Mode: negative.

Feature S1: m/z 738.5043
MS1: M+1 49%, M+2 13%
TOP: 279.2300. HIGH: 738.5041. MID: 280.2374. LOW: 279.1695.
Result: Composition C41H73NO8P-; not identified further. This scan alone may not settle the call. Some main peaks are unassigned, so the spectrum may be mixed. Retention 208 s. CE 20.

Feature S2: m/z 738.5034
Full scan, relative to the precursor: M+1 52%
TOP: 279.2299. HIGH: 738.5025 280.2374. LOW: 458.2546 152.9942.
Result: Composition C41H73NO8P-; not identified further. This scan alone may not settle the call. Some main peaks are unassigned, so the spectrum may be mixed. Retention 209 s. CE 20.

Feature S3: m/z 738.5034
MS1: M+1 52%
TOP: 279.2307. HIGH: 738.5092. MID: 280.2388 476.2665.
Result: Composition C41H73NO8P-; not identified further. This scan alone may not settle the call. Retention 209 s. CE 20.

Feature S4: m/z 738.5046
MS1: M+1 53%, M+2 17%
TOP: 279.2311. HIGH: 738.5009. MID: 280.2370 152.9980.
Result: Composition C41H73NO8P-; not identified further. This scan alone may not settle the call. Retention 209 s. CE 20.

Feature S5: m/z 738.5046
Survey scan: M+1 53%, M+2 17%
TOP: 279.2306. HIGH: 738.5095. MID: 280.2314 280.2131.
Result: Composition C41H73NO8P-; not identified further. This scan alone may not settle the call. Retention 209 s. CE 20.

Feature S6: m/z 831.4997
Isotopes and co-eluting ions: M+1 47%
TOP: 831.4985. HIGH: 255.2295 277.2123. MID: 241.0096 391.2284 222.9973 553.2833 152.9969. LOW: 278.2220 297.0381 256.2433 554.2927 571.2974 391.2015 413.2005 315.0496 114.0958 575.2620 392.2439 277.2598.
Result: Composition C43H76O13P-; not identified further. This scan alone may not settle the call. Retention 212 s. CE 20.

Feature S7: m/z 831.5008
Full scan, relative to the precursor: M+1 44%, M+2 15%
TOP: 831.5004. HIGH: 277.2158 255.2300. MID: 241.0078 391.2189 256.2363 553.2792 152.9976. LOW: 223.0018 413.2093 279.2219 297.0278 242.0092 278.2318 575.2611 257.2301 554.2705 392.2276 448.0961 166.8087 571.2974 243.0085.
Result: Tentative composition C43H76O13P-. This scan alone may not settle the call. Retention 213 s. CE 20.

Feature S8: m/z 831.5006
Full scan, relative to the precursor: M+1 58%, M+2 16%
TOP: 831.5016 [C43H76O13P- precursor]. HIGH: 277.2170 [C18H29O2-]. MID: 255.2322 [C16H31O2-] 391.2296 [C26H31O3-] 241.0181 241.0025 553.2702. LOW: 278.2181 222.9933 571.2842 256.2360 553.3037 [C29H45O10-] 392.2311 554.2624 297.0282 242.0040 331.2166.
Result: Ion C43H76O13P-, likely [M-H]- of C43H77O13P; structure open. Class: Glycerophospholipids. This scan alone may not settle the call. Retention 214 s. CE 20.

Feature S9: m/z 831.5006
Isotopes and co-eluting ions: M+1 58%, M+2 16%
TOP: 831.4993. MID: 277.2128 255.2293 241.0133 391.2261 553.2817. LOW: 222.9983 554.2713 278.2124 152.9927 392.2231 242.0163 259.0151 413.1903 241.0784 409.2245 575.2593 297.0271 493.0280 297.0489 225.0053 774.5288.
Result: Composition C43H76O13P-; not identified further. This scan alone may not settle the call. Retention 214 s. CE 20.

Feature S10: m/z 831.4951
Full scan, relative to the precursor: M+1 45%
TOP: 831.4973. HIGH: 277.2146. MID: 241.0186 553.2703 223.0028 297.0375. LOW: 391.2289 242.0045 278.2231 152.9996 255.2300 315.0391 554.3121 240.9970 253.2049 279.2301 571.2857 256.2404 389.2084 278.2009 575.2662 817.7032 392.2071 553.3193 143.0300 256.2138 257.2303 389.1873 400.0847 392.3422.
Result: Composition C43H76O13P-; not identified further. This scan alone may not settle the call. Retention 215 s. CE 20.

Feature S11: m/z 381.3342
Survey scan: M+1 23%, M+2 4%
TOP: 335.3315 [C23H43O-] 381.3363 [C24H45O3- precursor]. MID: 336.3175 307.2983 337.3459 [C23H45O-] 337.3196. LOW: 173.1823.
Result: Composition C24H45O3-; not identified further. Class: Fatty Acyls. This scan alone may not settle the call. Retention 215 s. CE 20.

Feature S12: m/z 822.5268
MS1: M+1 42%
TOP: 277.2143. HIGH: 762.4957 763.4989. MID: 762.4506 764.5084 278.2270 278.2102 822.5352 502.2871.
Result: Composition C45H77NO10P-; not identified further. This scan alone may not settle the call. Some main peaks are unassigned, so the spectrum may be mixed. Retention 215 s. CE 20.

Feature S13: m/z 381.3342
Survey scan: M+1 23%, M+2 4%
TOP: 335.3305 [C23H43O-] 381.3359 [C24H45O3- precursor]. MID: 336.3346 337.3370.
Result: Tentative composition C24H45O3-. Retention 215 s. CE 20.

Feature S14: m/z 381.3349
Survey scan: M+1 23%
TOP: 335.3334 [C23H43O-]. HIGH: 381.3350 [C24H45O3- precursor]. MID: 337.3375 336.3254. LOW: 336.3487.
Result: Tentative composition C24H45O3-. Retention 216 s. CE 20.

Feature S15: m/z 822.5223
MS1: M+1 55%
TOP: 277.2184 [C18H29O2-]. HIGH: 762.4941 763.5095. MID: 278.2169 502.2913 764.5052. LOW: 503.2990.
Result: Ion C45H77NO10P-, likely [M+HCOO]- of C44H76NO8P; structure open. Class: Glycerophospholipids. Retention 216 s. CE 20.

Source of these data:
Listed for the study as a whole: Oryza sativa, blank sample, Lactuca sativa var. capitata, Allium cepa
MS platform: Waters Xevo G2 Q-Tof
This injection: tissue: root; organism: Arctium lappa
Title: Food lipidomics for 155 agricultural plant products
